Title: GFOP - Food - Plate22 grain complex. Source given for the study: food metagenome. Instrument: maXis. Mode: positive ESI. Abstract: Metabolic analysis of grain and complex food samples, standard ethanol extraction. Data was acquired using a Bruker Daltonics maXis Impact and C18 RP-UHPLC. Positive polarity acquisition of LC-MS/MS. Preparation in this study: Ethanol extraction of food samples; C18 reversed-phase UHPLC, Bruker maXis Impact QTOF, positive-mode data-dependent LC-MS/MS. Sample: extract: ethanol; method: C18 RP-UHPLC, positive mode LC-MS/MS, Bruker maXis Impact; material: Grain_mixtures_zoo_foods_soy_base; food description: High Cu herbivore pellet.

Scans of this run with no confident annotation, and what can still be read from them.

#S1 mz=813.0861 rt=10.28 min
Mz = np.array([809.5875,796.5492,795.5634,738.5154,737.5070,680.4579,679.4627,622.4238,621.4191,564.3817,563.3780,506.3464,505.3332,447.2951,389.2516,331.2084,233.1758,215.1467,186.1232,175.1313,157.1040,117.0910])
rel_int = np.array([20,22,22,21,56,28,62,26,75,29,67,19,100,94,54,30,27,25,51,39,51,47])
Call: No confident formula. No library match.

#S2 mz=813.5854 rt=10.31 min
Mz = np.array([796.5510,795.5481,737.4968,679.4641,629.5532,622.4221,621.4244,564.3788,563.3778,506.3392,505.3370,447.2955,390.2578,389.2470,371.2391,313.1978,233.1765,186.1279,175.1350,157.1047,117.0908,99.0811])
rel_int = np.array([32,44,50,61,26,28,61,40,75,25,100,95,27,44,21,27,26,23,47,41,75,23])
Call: Small ions: 99.0811 C6H11O+. No confident formula. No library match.

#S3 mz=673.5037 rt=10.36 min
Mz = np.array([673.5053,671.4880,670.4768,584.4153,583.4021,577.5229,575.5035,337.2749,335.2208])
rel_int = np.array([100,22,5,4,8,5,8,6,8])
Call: Tentative composition C39H70NaO7+. This ion alone may not settle the call.

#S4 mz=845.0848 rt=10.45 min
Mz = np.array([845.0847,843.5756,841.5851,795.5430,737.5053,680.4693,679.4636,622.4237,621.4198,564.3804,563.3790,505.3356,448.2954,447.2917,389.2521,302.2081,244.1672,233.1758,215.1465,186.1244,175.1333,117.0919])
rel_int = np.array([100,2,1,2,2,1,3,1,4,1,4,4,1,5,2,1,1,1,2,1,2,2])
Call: Small ions: 117.0919 C6H13O2+. No confident formula. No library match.

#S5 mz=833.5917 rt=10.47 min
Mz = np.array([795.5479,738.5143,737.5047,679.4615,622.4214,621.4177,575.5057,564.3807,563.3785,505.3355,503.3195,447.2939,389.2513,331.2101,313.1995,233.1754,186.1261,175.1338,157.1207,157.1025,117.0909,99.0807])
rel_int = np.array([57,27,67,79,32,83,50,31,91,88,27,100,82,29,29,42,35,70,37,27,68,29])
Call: No confident formula. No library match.

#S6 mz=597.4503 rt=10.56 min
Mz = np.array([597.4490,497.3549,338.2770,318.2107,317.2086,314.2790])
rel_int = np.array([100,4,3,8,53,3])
annotation = ["precursor","","","","C18H30NaO3+",""]
Call: Tentative composition C36H62NaO5+. This scan alone may not settle the call. Estimated probability 0.70.

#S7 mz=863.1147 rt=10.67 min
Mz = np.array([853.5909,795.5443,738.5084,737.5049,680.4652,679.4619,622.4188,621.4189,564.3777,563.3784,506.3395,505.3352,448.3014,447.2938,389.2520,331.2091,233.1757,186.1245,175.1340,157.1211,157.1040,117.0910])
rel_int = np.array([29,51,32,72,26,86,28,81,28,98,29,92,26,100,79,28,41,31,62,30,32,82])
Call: No confident formula. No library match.

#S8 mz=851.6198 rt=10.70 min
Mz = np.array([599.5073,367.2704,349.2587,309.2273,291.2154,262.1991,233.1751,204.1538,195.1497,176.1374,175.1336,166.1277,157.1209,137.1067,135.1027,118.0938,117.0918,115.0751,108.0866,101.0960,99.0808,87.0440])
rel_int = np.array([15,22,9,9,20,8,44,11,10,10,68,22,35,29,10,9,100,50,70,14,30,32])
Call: Small ions: 135.1027 C6H15O3+, 117.0918 C6H13O2+, 87.0440 C4H7O2+. No confident formula. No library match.

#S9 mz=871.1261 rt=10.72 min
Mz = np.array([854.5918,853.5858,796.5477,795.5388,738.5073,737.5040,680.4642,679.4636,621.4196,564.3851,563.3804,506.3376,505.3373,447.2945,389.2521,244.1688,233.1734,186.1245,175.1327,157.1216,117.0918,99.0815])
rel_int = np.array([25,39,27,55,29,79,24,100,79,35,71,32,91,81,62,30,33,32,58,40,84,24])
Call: Small ions: 117.0918 C6H13O2+, 99.0815 C6H11O+. No confident formula. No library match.

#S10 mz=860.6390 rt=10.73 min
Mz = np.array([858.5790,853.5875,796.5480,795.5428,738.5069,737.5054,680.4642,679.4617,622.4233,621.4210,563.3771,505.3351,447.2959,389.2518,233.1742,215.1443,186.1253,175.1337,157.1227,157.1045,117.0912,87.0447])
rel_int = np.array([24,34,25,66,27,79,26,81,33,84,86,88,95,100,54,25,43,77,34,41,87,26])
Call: Small ions: 87.0447 C4H7O2+. No confident formula. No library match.

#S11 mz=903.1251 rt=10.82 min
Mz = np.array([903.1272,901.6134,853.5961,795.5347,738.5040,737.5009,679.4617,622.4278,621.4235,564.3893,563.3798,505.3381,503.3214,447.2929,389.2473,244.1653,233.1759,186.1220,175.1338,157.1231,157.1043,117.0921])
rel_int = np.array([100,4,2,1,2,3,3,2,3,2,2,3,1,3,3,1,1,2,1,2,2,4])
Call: Small ions: 157.1231 C9H17O2+, 117.0921 C6H13O2+. No confident formula. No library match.

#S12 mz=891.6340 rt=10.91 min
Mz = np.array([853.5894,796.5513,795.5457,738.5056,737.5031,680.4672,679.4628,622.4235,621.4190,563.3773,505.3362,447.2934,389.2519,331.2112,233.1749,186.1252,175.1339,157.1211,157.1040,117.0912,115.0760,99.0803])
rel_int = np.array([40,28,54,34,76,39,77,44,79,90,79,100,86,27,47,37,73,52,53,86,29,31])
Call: Small ions: 115.0760 C6H11O2+. No confident formula. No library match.

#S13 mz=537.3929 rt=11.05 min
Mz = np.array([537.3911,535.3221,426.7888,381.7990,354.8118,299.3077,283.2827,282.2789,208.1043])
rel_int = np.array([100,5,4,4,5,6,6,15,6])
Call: Ion formula C33H54NaO4+; adduct and structure open. This ion alone may not settle the call.

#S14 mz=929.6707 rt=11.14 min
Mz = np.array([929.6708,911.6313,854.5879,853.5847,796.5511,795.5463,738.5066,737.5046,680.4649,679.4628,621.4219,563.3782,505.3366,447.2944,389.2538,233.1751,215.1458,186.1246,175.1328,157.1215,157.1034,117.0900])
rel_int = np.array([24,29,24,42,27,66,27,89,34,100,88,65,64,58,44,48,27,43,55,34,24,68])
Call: No confident formula. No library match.

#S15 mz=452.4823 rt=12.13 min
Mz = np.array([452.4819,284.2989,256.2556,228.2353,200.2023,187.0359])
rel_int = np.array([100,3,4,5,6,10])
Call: Tentative composition C30H62NO+.
